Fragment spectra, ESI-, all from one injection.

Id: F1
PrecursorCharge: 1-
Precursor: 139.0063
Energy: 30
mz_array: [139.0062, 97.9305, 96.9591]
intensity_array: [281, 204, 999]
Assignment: Likely inorganic or metal-containing ion. Confidence 0.65. Eluted at 10.9 min.

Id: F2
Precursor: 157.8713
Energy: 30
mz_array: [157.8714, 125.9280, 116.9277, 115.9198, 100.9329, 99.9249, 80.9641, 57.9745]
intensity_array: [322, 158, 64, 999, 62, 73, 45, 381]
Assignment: Likely inorganic or metal-containing ion. Confidence 0.80. Eluted at 10.9 min.

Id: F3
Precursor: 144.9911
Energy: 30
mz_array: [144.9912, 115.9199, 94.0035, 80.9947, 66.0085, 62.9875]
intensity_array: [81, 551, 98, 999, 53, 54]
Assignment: Tentative composition C3HF4O2-. This scan alone may not settle the call. Eluted at 10.9 min.

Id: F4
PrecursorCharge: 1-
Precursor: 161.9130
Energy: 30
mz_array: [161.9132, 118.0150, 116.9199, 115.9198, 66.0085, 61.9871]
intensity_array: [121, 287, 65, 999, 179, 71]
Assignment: Likely inorganic or metal-containing ion. Confidence 0.80. Eluted at 10.9 min.

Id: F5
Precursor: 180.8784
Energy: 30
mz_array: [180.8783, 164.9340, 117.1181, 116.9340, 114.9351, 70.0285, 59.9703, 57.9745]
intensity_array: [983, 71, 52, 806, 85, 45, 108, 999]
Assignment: Likely inorganic or metal-containing ion. Confidence 0.80. Eluted at 10.9 min.

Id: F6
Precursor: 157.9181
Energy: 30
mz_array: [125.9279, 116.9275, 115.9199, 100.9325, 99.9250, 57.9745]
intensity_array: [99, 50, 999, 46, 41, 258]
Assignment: Likely inorganic or metal-containing ion. Confidence 0.80. The spectrum may be mixed. Eluted at 10.9 min.

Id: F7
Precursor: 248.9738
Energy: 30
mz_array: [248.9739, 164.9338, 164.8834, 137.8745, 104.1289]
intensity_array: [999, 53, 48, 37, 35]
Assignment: Likely inorganic or metal-containing ion. Confidence 0.65. Eluted at 10.9 min.

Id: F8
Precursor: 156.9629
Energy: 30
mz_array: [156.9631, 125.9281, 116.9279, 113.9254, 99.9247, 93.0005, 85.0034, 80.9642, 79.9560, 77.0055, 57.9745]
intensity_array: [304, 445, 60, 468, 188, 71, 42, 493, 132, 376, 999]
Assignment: Likely inorganic or metal-containing ion. Confidence 0.80. Eluted at 10.9 min.

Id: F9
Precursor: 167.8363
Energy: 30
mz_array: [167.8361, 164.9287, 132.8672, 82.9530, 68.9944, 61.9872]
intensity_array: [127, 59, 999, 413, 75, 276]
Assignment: Likely inorganic or metal-containing ion. Confidence 0.80. The spectrum may be mixed. Eluted at 10.9 min.

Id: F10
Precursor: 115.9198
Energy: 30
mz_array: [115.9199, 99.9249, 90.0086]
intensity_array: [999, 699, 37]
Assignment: Likely inorganic or metal-containing ion. Confidence 0.80. Eluted at 11.0 min.

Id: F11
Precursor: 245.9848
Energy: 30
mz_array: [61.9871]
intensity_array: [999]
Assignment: Likely inorganic or metal-containing ion. Confidence 0.80. Eluted at 11.0 min.

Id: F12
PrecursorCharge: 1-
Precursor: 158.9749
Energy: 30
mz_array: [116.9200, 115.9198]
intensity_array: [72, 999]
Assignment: Likely inorganic or metal-containing ion. Confidence 0.80. Eluted at 11.0 min.

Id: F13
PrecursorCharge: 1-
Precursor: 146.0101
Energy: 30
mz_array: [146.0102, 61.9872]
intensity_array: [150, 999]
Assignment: Tentative composition C4H4NO5-. This scan alone may not settle the call. Eluted at 11.0 min.

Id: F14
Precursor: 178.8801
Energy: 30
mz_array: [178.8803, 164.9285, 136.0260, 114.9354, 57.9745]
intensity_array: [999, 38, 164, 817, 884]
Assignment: Likely inorganic or metal-containing ion. Confidence 0.80. Eluted at 11.0 min.

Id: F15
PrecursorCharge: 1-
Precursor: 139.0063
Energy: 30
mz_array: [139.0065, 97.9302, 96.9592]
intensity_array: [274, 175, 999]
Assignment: Tentative composition C3H7O4S-. This scan alone may not settle the call. Eluted at 11.0 min.

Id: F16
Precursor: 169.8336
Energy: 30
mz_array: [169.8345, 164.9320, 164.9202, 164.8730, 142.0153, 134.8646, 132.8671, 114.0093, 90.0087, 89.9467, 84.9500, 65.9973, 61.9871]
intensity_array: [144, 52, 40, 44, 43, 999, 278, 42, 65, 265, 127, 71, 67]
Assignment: Likely inorganic or metal-containing ion. Confidence 0.80. Eluted at 11.0 min.

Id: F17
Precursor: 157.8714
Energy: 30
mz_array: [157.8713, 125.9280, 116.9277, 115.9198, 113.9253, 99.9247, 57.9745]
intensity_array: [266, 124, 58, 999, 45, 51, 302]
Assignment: Likely inorganic or metal-containing ion. Confidence 0.80. Eluted at 11.0 min.

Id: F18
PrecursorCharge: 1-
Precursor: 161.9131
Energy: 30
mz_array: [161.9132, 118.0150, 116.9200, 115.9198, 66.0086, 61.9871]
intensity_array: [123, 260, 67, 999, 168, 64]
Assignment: Likely inorganic or metal-containing ion. Confidence 0.80. Eluted at 11.0 min.

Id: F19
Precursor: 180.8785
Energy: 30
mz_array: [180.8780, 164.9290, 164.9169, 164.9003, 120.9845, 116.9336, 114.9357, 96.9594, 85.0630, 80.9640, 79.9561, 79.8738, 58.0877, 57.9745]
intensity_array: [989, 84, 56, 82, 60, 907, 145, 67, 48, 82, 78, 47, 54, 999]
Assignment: Likely inorganic or metal-containing ion. Confidence 0.80. Eluted at 11.0 min.

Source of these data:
Mass spectrometer: Thermo Q Exactive Orbitrap
Run details: method: negative mode, reversed phase; run type: pooled QC; material: Cultured cells; chromatography: Reversed phase; Acquity UPLC HSS T3 (150 x 2.1mm,1.8um)
Dataset: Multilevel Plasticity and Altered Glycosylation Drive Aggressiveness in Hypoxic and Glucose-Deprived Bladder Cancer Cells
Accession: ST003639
